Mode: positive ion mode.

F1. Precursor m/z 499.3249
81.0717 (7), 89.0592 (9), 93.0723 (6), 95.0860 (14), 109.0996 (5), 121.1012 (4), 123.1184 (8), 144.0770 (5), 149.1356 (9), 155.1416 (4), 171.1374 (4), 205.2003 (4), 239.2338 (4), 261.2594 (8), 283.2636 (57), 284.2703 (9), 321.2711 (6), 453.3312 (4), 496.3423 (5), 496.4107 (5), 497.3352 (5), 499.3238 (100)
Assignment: Small ions: 144.0770 C5H10N3O2+, 121.1012 C9H13+, 95.0860 C7H11+. No formula scored well. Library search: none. It comes off at 401 s.

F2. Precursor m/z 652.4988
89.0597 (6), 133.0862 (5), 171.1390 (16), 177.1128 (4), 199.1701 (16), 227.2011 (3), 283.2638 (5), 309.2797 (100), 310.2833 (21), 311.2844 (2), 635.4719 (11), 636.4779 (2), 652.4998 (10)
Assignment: Likely formula C34H66O10 ([M+NH4]+, ion C34H70NO10+). Class: Fatty Acyls. This scan alone may not settle the call. It comes off at 419 s.
Structure candidates for C34H66O10 [M+NH4]+, most likely first: CCCCCCCCCCCC(=O)OCCOCCOCCOCCOCCOCCOCCOC(=O)CCCCCCC 0.43; CCCCCCCCCCCC(=O)OCCOCCOCCOCCOCCOCCOCCOC(=O)C(CC)CCCC 0.17; none of these 0.40
Assigned peaks: 171.1390 C10H19O2+; 199.1701 C12H23O2+; 283.2638 C18H35O2+; 309.2797 C20H37O2+; 652.4998 C34H70NO10+ (precursor)

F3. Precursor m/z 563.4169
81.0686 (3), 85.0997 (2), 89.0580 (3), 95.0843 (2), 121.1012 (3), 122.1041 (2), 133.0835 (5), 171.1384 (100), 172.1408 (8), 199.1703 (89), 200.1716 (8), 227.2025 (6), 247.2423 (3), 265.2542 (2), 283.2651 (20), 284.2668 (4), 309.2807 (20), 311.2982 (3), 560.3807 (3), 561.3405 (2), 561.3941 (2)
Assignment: Best ion formula, uncertain: C30H59O9+. Another ion of the same compound would help confirm this. It comes off at 426 s.
Assigned peaks: 171.1384 C10H19O2+; 199.1703 C12H23O2+; 283.2651 C18H35O2+; 309.2807 C20H37O2+

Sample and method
Source: Homo sapiens
Mass spectrometer: maXis
Study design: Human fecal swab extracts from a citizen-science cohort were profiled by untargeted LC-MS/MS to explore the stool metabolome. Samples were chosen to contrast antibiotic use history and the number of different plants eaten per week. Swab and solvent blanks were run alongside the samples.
Extract: 90% ethanol
Material: feces (swab extract)
Study: AMG 500 09202016
Tags: Fecal, American Gut, Vegetarian, Carnivore
